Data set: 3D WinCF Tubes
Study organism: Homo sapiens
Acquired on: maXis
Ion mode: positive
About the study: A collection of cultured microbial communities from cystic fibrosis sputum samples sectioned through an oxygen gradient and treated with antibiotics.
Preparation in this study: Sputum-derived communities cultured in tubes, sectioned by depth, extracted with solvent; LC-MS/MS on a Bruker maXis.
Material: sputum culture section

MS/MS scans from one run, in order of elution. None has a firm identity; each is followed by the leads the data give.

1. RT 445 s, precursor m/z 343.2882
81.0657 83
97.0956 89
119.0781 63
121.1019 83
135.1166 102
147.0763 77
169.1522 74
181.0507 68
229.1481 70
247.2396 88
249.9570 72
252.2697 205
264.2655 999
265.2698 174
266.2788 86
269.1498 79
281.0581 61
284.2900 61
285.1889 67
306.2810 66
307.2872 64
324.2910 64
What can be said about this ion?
By mass alone: 135.1166 C10H15+, 121.1019 C9H13+.

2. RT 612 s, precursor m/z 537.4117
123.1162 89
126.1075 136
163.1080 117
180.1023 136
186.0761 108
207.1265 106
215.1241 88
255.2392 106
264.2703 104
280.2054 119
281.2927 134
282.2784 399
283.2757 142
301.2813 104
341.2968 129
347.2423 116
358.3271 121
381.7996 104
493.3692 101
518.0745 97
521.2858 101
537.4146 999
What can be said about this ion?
By mass alone: 123.1162 C9H15+.

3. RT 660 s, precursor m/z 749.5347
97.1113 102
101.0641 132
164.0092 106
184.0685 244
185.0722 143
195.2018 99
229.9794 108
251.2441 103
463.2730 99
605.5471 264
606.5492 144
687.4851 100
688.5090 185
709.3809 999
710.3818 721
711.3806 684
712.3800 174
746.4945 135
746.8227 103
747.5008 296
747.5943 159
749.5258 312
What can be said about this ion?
Best ion formula, uncertain: C40H78O10P+. Much of the strong signal is not assigned to this ion.

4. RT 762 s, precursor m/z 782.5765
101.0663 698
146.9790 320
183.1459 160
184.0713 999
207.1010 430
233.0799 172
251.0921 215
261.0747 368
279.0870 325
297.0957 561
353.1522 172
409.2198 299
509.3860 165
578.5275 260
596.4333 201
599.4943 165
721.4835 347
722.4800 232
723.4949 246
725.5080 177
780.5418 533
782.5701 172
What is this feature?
Best ion formula, uncertain: C44H81NO8P+. A better scan would help confirm this.
